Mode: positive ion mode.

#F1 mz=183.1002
67.0539;1661 [C5H7+],
79.0547;2162 [C6H7+],
95.0855;3291 [C7H11+],
105.0703;3528 [C8H9+],
123.0798;10000 [C8H11O+],
151.0747;2644 [C9H11O2+]
-> C10H15O3+; most likely C10H14O3 as [M+H]+. No structure assigned. Observed at 2.8 min. Energy setting: 20.

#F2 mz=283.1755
89.0602;10000 [C4H9O2+ (piece *CCOCCO)],
133.0856;5063 [C6H13O3+ (piece *CCOCCOCCO)],
267.1807;1646,
283.1754;1576 [C12H27O7+ precursor]
-> [M+H]+ of C12H26O7, probably Hexaethylene glycol, OCCOCCOCCOCCOCCOCCO. Observed at 2.7 min. Energy setting: 20.
Possible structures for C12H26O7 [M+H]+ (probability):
  Hexaethylene glycol, OCCOCCOCCOCCOCCOCCO, p=0.73
  COCCOCCOCCOCCOCCOCO, p=0.12
  none of these, p=0.15

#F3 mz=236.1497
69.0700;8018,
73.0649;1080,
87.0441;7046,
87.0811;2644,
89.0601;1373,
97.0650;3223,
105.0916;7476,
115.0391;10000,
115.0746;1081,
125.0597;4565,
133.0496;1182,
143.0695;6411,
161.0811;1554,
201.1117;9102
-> Neutral losses: H2O + NH3 to 201.1117. By mass alone: 105.0916 C5H13O2+, 89.0601 C4H9O2+, 87.0441 C4H7O2+, 69.0700 C5H9+. Formula: undetermined. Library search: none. Observed at 2.7 min. Energy setting: 20.

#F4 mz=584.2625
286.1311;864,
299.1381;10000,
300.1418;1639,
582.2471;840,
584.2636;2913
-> Formula: undetermined. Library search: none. Observed at 2.8 min. Energy setting: 20.

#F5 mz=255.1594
69.0695;344,
81.0701;354,
89.0599;10000,
90.0635;420,
95.0856;506 [C7H11+],
123.0806;901 [C8H11O+],
133.0860;5342,
134.0894;518,
151.0957;718 [C6H15O4+],
177.1120;941,
195.1226;364,
239.1487;4778,
240.1519;654,
255.1598;539 [C14H23O4+ precursor]
-> Best ion formula, uncertain: C14H23O4+. This ion alone may not settle the call. Observed at 2.8 min. Energy setting: 20.

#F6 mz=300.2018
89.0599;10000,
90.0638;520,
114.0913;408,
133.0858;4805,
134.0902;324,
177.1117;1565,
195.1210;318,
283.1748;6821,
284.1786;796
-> Neutral losses: NH3 to 283.1748. By mass alone: 89.0599 C4H9O2+. Formula: undetermined. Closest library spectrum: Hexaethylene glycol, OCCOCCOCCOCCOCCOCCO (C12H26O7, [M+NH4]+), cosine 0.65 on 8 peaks; too weak to name it. Observed at 2.7 min. Energy setting: 20.

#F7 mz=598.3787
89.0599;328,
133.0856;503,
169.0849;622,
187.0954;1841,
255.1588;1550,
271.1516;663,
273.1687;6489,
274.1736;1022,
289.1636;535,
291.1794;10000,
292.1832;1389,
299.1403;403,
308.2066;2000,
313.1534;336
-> Tentative formulas, best first: C28H56NO12+ (score 0.29, explains 100%). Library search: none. Observed at 2.9 min. Energy setting: 20.

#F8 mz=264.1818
69.0702;1973 [C5H9+],
81.0701;631 [C6H9+],
83.0859;2456 [C6H11+],
97.0652;917 [C6H9O+],
97.1015;6079 [C7H13+],
107.0860;1547 [C8H11+],
125.0601;1626 [C7H9O2+],
125.0962;6382 [C8H13O+],
126.0997;614,
143.0702;2537 [C7H11O3+],
171.1013;4268 [C9H15O3+],
189.1118;2352 [C9H17O4+],
229.1432;10000 [C12H21O4+],
230.1466;1467
-> [M+NH4]+ of C12H22O5; a weak lead is 9-(3-hydroxypropoxy)-9-oxononanoic acid, O=C(O)CCCCCCCC(=O)OCCCO or something close to it. Observed at 2.4 min. Energy setting: 20.
Possible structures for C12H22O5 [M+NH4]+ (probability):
  9-(3-hydroxypropoxy)-9-oxononanoic acid, O=C(O)CCCCCCCC(=O)OCCCO, p=0.31
  9-(2-hydroxypropoxy)-9-oxononanoic acid, CC(O)COC(=O)CCCCCCCC(=O)O, p=0.19
  none of these, p=0.50

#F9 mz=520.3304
89.0599;8838 [C4H9O2+],
133.0860;7988 [C6H13O3+],
177.1122;2306 [C8H17O4+],
229.1429;1658 [C12H21O4+],
315.2182;1158,
464.2837;4033,
465.2870;9897,
466.2846;2842,
483.2974;2491,
485.3102;4207,
486.3152;1075,
501.3093;1731,
503.3072;5615 [C22H47O12+],
520.3333;10000 [C22H50NO12+ precursor]
-> Best ion formula, uncertain: C22H50NO12+. Observed at 2.5 min. Energy setting: 20.

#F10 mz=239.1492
69.0701;1843 [C5H9+],
72.0812;1892,
89.0601;10000 [C4H9O2+ (piece *CCOCCO)],
115.0395;2544 [C5H7O3+],
116.0426;1936,
133.0854;2563 [C6H13O3+ (piece *CCOCCOCCO)],
144.0736;1566,
191.1167;1693,
202.1160;2306,
224.1658;2695
-> [M+H]+ of C10H22O6, probably pentaethylene glycol, OCCOCCOCCOCCOCCO. Observed at 2.7 min. Energy setting: 20.
Possible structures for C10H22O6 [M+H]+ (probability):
  pentaethylene glycol, OCCOCCOCCOCCOCCO, p=0.71
  none of these, p=0.29

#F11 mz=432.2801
87.0445;570 [C4H7O2+],
89.0599;10000 [C4H9O2+ (piece *CCOCCO)],
90.0636;458,
133.0859;6938 [C6H13O3+ (piece *CCOCCOCCO)],
171.1012;479 [C9H15O3+],
177.1116;1614 [C8H17O4+ (piece *CCOCCOCCOCCO)],
229.1429;1537 [C12H21O4+],
257.1745;669,
397.2237;396,
399.2365;490,
413.2758;419,
415.2545;9116 [C18H39O10+],
416.2580;1555,
432.2810;5415 [C18H42NO10+ precursor]
-> [M+NH4]+ of C18H38O10, probably Nonaethylene glycol, OCCOCCOCCOCCOCCOCCOCCOCCOCCO. Observed at 2.5 min. Energy setting: 20.
Possible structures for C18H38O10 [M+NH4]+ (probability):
  Nonaethylene glycol, OCCOCCOCCOCCOCCOCCOCCOCCOCCO, p=0.85
  none of these, p=0.15

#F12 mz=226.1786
67.0552;775 [C5H7+],
69.0699;2019 [C5H9+],
81.0698;1427 [C6H9+],
83.0853;2045 [C6H11+],
89.0601;10000,
95.0859;1638 [C7H11+],
97.1019;2445 [C7H13+],
103.0758;2656 [C5H11O2+],
107.0861;931 [C8H11+],
114.0919;4800 [C6H12NO+],
125.0967;1932 [C8H13O+],
133.0858;5020,
151.0963;1396,
209.1383;3206
-> Best ion formula, uncertain: C13H24NO2+. Observed at 2.7 min. Energy setting: 20.

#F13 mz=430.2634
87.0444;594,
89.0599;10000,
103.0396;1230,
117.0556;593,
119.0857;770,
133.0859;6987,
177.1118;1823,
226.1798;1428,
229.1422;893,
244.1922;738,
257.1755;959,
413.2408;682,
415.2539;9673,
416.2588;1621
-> By mass alone: 89.0599 C4H9O2+, 87.0444 C4H7O2+. Formula: undetermined. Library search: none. Observed at 2.8 min. Energy setting: 20.

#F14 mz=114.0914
70.0653;2795 [C4H8N+],
71.0685;162,
86.0603;277 [C4H8NO+],
86.0962;131 [C5H12N+],
114.0917;10000 [C6H12NO+ precursor]
-> C6H12NO+; most likely C6H11NO as [M+H]+. No structure assigned. Observed at 2.7 min. Energy setting: 20.
Possible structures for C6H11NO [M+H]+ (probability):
  2,4,5-trimethyl-2,5-dihydro-1,3-oxazole, CC1=NC(C)OC1C, p=0.26
  none of these, p=0.74

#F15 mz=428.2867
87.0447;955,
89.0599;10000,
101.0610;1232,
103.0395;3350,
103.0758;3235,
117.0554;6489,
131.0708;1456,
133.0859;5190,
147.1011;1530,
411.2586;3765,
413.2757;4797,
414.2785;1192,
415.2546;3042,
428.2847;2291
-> Neutral losses: NH3 to 411.2586. By mass alone: 89.0599 C4H9O2+, 87.0447 C4H7O2+. Formula: undetermined. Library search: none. Observed at 2.5 min. Energy setting: 20.

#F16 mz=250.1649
69.0701;2122 [C5H9+],
83.0491;2109 [C5H7O+],
83.0856;2175 [C6H11+],
87.0806;638 [C5H11O+],
101.0598;8462 [C5H9O2+],
102.0628;729,
105.0907;853 [C5H13O2+],
111.0443;5625 [C6H7O2+],
111.0807;939 [C7H11O+],
129.0547;10000 [C6H9O3+],
147.0647;2385 [C6H11O4+],
157.0850;1077 [C8H13O3+],
215.1275;5283 [C11H19O4+],
216.1308;652
-> [M+NH4]+ of C11H20O5; best candidate, uncertain: neopentyl glycol adipate, CC(C)(CO)COC(=O)CCCCC(=O)O. Observed at 2.6 min. Energy setting: 20.
Possible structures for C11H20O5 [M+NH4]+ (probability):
  neopentyl glycol adipate, CC(C)(CO)COC(=O)CCCCC(=O)O, p=0.63
  6-(2-hydroxypentoxy)-6-oxohexanoic acid, CCCC(O)COC(=O)CCCCC(=O)O, p=0.04
  6-(3-hydroxypentoxy)-6-oxohexanoic acid, CCC(O)CCOC(=O)CCCCC(=O)O, p=0.04
  6-(5-hydroxypentoxy)-6-oxohexanoic acid, O=C(O)CCCCC(=O)OCCCCCO, p=0.03
  none of these, p=0.26

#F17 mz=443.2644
87.0440;1807 [C4H7O2+],
89.0597;10000 [C4H9O2+],
103.0388;2096 [C4H7O3+],
103.0758;2397 [C5H11O2+],
117.0556;1980 [C5H9O3+],
133.0858;4487 [C6H13O3+],
255.1581;1371 [C14H23O4+],
257.1740;2983 [C14H25O4+],
424.1501;1444,
425.2499;2261 [C23H37O7+],
427.2892;2222,
428.2640;1532,
429.2701;3101,
436.7751;2104
-> Best ion formula, uncertain: C23H39O8+. The call may need more than this one scan. Observed at 2.5 min. Energy setting: 20.

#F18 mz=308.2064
79.0546;715 [C6H7+],
81.0699;1201 [C6H9+],
95.0857;2151 [C7H11+],
105.0705;707 [C8H9+],
121.0647;748 [C8H9O+],
123.0806;10000 [C8H11O+],
141.0909;1987 [C8H13O2+],
149.0590;663 [C9H9O2+],
151.0751;2854 [C9H11O2+],
167.0693;733 [C9H11O3+],
169.0851;3643 [C9H13O3+],
187.0962;3936,
255.1586;3679 [C14H23O4+],
273.1687;3052 [C14H25O5+]
-> C14H30NO6+; most likely C14H26O6 as [M+NH4]+. No structure assigned. Observed at 2.9 min. Energy setting: 20.

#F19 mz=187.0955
81.0697;4797 [C6H9+],
95.0861;10000 [C7H11+],
123.0803;8789 [C8H11O+]
-> C9H15O4+; most likely C9H14O4 as [M+H]+. No structure assigned. Observed at 2.5 min. Energy setting: 20.

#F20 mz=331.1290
91.0548;837 [C7H7+],
101.0235;1376 [C4H5O3+],
186.0910;10000 [C12H12NO+],
187.0936;1821,
188.0690;1378 [C11H10NO2+],
213.1028;1567 [C13H13N2O+],
267.1127;2043 [C16H15N2O2+],
295.1077;1398 [C17H15N2O3+],
313.1174;4832 [C17H17N2O4+],
314.1240;852,
331.1294;1682 [C17H19N2O5+ precursor]
-> Best ion formula, uncertain: C17H19N2O5+. Observed at 2.9 min. Energy setting: 20.

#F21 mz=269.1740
89.0600;10000,
103.0749;2301 [C5H11O2+],
117.0548;3794 [C5H9O3+],
133.0854;4246,
151.0961;1743 [C6H15O4+],
253.1640;4575
-> Best ion formula, uncertain: C15H25O4+. This ion alone may not settle the call. Observed at 2.8 min. Energy setting: 20.

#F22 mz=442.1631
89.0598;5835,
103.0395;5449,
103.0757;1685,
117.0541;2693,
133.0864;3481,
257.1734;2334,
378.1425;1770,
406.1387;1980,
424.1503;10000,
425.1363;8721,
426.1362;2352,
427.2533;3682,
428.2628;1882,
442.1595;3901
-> Neutral losses: NH3 to 425.1363, H2O to 424.1503. Tentative formulas, best first: C19H28N3O7S+ (score 0.55, explains 81%); C20H29NO8P+ (score 0.18, explains 81%). If right, neutral C19H27N3O7S, [M+H]+. Assuming C19H28N3O7S+: peaks explained: 426.1362 C18H24N3O7S+, 425.1363 C19H25N2O7S+, 424.1503 C19H26N3O6S+, 406.1387 C19H24N3O5S+, 257.1734 C14H25O4+, 133.0864 C6H13O3+, 117.0541 C5H9O3+, 103.0757 C5H11O2+, 103.0395 C4H7O3+, 89.0598 C4H9O2+. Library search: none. Observed at 2.7 min. Energy setting: 20.

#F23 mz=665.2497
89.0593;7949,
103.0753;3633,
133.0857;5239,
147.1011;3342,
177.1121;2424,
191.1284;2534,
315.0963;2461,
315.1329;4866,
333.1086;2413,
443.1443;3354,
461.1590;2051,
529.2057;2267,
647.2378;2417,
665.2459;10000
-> Neutral losses: H2O to 647.2378. By mass alone: 89.0593 C4H9O2+. Tentative formulas, best first: C38H37N2O9+ (score 0.21, explains 100%). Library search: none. Observed at 2.7 min. Energy setting: 20.

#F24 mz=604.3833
87.0439;1561 [C4H7O2+],
89.0598;6958 [C4H9O2+],
103.0390;4670 [C4H7O3+],
103.0761;2971 [C5H11O2+],
117.0550;2460 [C5H9O3+],
133.0861;7871 [C6H13O3+],
147.1016;2646 [C7H15O3+],
177.1115;2029 [C8H17O4+],
191.1263;1780 [C9H19O4+],
317.1845;2908,
480.2470;1416,
591.3573;1692,
602.4212;1915,
604.3912;10000 [C27H58NO13+ precursor]
-> Ion formula C27H58NO13+; adduct and structure open. This scan alone may not settle the call. Observed at 2.5 min. Energy setting: 20.

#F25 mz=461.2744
89.0603;2012 [C4H9O2+],
123.0809;2864 [C8H11O+],
133.0857;1475 [C6H13O3+],
151.0758;1606 [C9H11O2+],
169.0850;2134 [C9H13O3+],
171.1011;2571 [C9H15O3+],
187.0969;1895 [C9H15O4+],
239.1645;1469 [C14H23O3+],
255.1585;2920 [C14H23O4+],
257.1745;10000 [C14H25O4+],
258.1781;1565,
425.2543;6021 [C23H37O7+],
427.2688;3062,
443.2645;6709 [C23H39O8+]
-> Best ion formula, uncertain: C23H41O9+. Observed at 2.5 min. Energy setting: 20.

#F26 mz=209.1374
89.0601;10000 [C4H9O2+],
117.0916;3877 [C6H13O2+],
133.0851;4463 [C6H13O3+]
-> Ion formula C9H21O5+; adduct and structure open. Observed at 2.6 min. Energy setting: 20.
Possible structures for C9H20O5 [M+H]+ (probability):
  COCCOCCOCCOCCO, p=0.11
  none of these, p=0.89

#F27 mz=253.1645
69.0703;4019 [C5H9+],
83.0482;2507 [C5H7O+],
89.0596;8315 [C4H9O2+],
101.0596;10000 [C5H9O2+],
102.0633;5898,
103.0762;2539 [C5H11O2+],
111.0440;7319 [C6H7O2+],
112.0478;5156,
129.0548;5981 [C6H9O3+],
130.0584;6919,
133.0863;2976 [C6H13O3+],
147.0665;2507,
148.0684;3000,
216.1314;7998
-> C11H25O6+; most likely C11H24O6 as [M+H]+. No structure assigned. This scan alone may not settle the call. Observed at 2.6 min. Energy setting: 20.
Possible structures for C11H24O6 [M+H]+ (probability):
  COCCOCCOCOCCOCCOC, p=0.19
  2,5,8,11,14-Pentaoxahexadecan-16-ol, COCCOCCOCCOCCOCCO, p=0.04
  none of these, p=0.77

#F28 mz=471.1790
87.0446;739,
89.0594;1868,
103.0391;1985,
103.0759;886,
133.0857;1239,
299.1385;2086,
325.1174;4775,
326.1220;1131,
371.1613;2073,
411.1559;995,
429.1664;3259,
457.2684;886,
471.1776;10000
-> Neutral losses: C2H2O to 429.1664, C2H4O2 to 411.1559. By mass alone: 89.0594 C4H9O2+, 87.0446 C4H7O2+. Formula: undetermined. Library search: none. Observed at 2.7 min. Energy setting: 20.

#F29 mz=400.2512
87.0439;1080 [C4H7O2+],
89.0596;9399 [C4H9O2+],
103.0392;10000 [C4H7O3+],
103.0757;2595 [C5H11O2+],
117.0547;5928 [C5H9O3+],
133.0858;3728 [C6H13O3+],
147.1016;2056 [C7H15O3+],
161.0812;1223 [C7H13O4+],
177.1116;1323 [C8H17O4+],
383.2267;6562 [C17H35O9+],
384.2321;2266,
385.2429;3403,
400.2543;1824 [C17H38NO9+ precursor]
-> Best ion formula, uncertain: C17H38NO9+. Observed at 2.6 min. Energy setting: 20.
Possible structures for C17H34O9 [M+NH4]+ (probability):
  CCOCCOCCOCCOCCOCCOCCOCC(=O)OC, p=0.18
  CCOC(=O)COCCOCCOCCOCCOCCOCCOC, p=0.06
  none of these, p=0.76

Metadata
Source: Homo sapiens
Acquired on: Bruker Impact II QqTOF
Preparation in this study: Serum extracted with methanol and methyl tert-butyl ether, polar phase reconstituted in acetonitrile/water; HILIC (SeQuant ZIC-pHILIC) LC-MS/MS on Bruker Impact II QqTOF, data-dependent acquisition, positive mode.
Sample: method: HILIC; SeQuant ZIC-pHILIC Column; Bruker Impact II QqTOF; material: serum; clinical group: compensated NAFLD-related cirrhosis; chromatography: HILIC; SeQuant ZIC-pHILIC Column
Study: Cirrhosis-related metabolomics study
